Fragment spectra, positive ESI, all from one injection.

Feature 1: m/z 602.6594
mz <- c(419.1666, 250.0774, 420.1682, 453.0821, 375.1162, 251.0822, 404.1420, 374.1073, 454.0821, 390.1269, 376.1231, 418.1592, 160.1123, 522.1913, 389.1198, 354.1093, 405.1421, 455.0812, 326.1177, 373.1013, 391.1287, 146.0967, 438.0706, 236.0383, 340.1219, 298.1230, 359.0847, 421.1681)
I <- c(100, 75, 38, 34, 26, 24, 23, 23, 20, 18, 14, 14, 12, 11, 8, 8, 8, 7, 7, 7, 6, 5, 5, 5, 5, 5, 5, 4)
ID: Low-mass fragments fit 160.1123 C11H14N+, 146.0967 C10H12N+. No confident formula. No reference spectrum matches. Elutes at 12.3 min.

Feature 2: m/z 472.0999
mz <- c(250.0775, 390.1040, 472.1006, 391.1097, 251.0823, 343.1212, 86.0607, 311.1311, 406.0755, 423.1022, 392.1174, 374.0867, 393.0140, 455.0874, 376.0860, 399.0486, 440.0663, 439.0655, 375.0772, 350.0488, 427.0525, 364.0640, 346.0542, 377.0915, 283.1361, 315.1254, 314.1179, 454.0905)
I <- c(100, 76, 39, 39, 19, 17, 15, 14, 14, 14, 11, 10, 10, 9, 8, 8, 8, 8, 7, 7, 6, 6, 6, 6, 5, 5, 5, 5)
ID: Likely metal adduct ion. Estimated probability 0.51. Elutes at 12.4 min.

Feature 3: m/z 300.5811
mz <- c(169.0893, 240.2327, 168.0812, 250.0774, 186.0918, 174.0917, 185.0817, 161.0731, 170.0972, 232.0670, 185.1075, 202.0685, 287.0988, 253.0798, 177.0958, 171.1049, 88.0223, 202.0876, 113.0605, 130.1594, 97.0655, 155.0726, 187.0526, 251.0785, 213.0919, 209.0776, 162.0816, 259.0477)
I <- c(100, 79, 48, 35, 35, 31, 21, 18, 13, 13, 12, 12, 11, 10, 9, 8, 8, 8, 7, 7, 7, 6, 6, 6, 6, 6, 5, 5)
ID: Low-mass fragments fit 97.0655 C6H9O+. No confident formula. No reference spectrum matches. Elutes at 12.3 min.

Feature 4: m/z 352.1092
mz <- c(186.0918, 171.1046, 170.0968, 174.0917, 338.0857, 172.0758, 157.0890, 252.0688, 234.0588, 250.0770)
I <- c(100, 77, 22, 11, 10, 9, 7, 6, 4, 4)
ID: Likely calcium adduct ion: CaC10H24N4O5S+. Estimated probability 0.51. Elutes at 12.4 min.

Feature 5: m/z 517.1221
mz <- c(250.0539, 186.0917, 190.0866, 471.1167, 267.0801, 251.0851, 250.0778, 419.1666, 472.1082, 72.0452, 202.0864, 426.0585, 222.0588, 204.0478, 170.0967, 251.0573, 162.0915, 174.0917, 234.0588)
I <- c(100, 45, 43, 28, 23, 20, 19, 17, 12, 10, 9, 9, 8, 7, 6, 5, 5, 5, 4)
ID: Precursor loses CH2O2 to 471.1167. Low-mass fragments fit 72.0452 C3H6NO+. No confident formula. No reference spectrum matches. Elutes at 12.3 min.

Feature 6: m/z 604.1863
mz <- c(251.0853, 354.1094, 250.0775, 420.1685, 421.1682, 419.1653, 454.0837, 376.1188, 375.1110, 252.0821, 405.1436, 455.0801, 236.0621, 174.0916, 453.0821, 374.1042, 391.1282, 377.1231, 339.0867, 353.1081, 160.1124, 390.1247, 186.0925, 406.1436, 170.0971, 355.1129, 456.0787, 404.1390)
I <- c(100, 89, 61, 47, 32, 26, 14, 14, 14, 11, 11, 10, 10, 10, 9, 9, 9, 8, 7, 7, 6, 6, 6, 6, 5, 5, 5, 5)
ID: Low-mass fragments fit 160.1124 C11H14N+. No confident formula. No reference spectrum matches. Elutes at 12.3 min.

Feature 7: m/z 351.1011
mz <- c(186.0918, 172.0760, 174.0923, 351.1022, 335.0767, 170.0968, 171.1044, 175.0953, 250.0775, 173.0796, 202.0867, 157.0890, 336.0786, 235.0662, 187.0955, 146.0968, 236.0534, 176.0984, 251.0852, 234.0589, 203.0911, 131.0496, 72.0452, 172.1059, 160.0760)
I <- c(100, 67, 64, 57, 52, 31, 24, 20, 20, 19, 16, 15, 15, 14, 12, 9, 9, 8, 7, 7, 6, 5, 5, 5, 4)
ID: Ion formula probably C16H19N2O5S+. Estimated probability 0.57. Elutes at 12.3 min.
Annotated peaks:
- 72.0452 C3H6NO+
- 131.0496 C9H7O+
- 146.0968 C10H12N+
- 157.0890 C11H11N+•
- 160.0760 C10H10NO+
- 172.0760 C11H10NO+
- 186.0918 C12H12NO+
- 202.0867 C12H12NO2+
- 234.0589 C12H12NO2S+
- 236.0534 C15H10NS+
- 250.0775 C12H14N2O2S+•
- 251.0852 C12H15N2O2S+
- 351.1022 C16H19N2O5S+ precursor
Possible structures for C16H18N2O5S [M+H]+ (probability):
- CCc1ccc2c(c1)c1c(n2C)C(O)=C(C(=O)OC)N(C)S1(=O)=O 11%
- not listed 89%

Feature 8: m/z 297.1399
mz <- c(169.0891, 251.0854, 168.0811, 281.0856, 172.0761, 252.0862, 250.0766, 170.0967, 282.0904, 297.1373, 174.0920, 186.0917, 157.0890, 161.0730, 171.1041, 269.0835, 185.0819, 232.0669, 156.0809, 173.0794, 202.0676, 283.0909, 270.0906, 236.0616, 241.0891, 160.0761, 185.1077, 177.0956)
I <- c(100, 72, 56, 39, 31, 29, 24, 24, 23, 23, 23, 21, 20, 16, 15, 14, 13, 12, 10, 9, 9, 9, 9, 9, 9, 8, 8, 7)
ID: Ion formula probably C18H18FN2O+. Estimated probability 0.54. Elutes at 12.3 min.
Annotated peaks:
- 156.0809 C11H10N+
- 157.0890 C11H11N+•
- 160.0761 C10H10NO+
- 168.0811 C12H10N+
- 169.0891 C12H11N+•
- 172.0761 C11H10NO+
- 185.1077 C12H13N2+
- 186.0917 C12H12NO+
- 202.0676 C12H9FNO+ loss of C6H9N
Possible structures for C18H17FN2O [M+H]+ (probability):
- [1-[3-(2-fluorophenoxy)phenyl]-2H-pyridin-5-yl]methanamine, NCC1=CN(c2cccc(Oc3ccccc3F)c2)CC=C1 9%
- [1-[4-(2-fluorophenoxy)phenyl]-2H-pyridin-5-yl]methanamine, NCC1=CN(c2ccc(Oc3ccccc3F)cc2)CC=C1 7%
- Fc1ccc(Oc2ccc3c4c([nH]c3c2)CCNCC4)cc1 3%
- not listed 81%

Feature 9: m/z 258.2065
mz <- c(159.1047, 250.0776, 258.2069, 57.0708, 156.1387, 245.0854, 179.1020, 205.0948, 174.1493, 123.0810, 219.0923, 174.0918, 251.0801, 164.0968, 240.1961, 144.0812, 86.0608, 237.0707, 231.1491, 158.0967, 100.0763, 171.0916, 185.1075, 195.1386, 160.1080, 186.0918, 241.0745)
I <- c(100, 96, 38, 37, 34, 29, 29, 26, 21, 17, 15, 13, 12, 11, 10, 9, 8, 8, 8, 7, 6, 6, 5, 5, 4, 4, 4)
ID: Ion C14H28NO3+, likely [M+H]+ of C14H27NO3; structure open. Elutes at 12.3 min.

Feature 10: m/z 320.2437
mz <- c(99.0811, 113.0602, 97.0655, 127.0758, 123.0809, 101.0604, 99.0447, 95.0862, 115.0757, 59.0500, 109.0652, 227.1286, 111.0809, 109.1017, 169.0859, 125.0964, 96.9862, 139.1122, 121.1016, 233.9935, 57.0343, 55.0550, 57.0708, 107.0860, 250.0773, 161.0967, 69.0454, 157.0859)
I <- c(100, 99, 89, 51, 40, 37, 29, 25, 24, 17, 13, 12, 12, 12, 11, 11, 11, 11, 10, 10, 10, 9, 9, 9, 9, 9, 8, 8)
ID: Ion C16H34NO5+, likely [M+NH4]+ of C16H30O5; structure open. Estimated probability 0.86. Elutes at 12.3 min.
Annotated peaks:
- 55.0550 C4H7+
- 57.0343 C3H5O+
- 57.0708 C4H9+
- 59.0500 C3H7O+
- 95.0862 C7H11+
- 97.0655 C6H9O+
- 99.0447 C5H7O2+
- 99.0811 C6H11O+
- 101.0604 C5H9O2+
- 107.0860 C8H11+
- 109.0652 C7H9O+
- 109.1017 C8H13+
- 111.0809 C7H11O+
- 113.0602 C6H9O2+
- 115.0757 C6H11O2+
- 121.1016 C9H13+
- 123.0809 C8H11O+
- 125.0964 C8H13O+
- 127.0758 C7H11O2+
- 139.1122 C9H15O+
- 157.0859 C8H13O3+
- 161.0967 C11H13O+
- 169.0859 C9H13O3+

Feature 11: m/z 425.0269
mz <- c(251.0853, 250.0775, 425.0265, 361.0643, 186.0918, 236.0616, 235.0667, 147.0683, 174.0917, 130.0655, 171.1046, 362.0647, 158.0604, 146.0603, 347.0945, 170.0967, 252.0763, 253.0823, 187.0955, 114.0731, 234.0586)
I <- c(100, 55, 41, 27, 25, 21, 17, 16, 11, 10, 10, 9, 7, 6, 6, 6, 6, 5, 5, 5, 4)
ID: Low-mass fragments fit 130.0655 C9H8N+. No confident formula. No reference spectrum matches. Elutes at 12.3 min.

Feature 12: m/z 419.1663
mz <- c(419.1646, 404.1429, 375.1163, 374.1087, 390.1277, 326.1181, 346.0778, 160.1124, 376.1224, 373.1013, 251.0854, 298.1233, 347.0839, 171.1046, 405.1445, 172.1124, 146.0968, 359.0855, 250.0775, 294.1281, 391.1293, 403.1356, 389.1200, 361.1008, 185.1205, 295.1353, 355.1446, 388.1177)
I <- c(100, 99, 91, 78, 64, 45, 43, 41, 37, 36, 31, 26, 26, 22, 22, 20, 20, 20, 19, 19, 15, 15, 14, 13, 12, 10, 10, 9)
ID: Precursor loses C2H7N to 374.1087. Low-mass fragments fit 172.1124 C12H14N+, 160.1124 C11H14N+, 146.0968 C10H12N+. No confident formula. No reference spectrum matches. Elutes at 12.3 min.

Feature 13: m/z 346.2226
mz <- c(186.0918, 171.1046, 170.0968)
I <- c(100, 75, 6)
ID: Tentative formulas, best first: C17H32NO6+ (85% of fragment height). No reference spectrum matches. Elutes at 12.4 min.

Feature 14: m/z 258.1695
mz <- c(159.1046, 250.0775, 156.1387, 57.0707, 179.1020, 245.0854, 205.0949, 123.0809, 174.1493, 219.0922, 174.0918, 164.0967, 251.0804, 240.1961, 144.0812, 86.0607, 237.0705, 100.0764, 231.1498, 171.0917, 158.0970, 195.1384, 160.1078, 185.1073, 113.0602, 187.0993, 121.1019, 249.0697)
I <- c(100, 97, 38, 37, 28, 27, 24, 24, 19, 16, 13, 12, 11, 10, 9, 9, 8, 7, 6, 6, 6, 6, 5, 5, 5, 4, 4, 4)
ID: Low-mass fragments fit 123.0809 C8H11O+, 100.0764 C5H10NO+, 86.0607 C4H8NO+, 57.0707 C4H9+. No confident formula. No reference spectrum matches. Elutes at 12.3 min.

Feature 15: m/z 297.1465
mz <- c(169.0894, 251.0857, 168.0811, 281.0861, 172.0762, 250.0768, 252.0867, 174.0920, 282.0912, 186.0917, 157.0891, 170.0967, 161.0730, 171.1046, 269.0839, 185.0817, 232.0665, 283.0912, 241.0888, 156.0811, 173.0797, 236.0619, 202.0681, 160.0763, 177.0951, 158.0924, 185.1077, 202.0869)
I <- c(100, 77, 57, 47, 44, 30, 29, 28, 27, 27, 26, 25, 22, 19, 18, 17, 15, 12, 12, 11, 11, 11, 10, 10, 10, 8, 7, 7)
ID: No confident formula. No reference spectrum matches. Elutes at 12.3 min.

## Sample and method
Source given for the study: environmental samples
Sample: material: fracking fluid; method: amino acid targeted analysis
Study: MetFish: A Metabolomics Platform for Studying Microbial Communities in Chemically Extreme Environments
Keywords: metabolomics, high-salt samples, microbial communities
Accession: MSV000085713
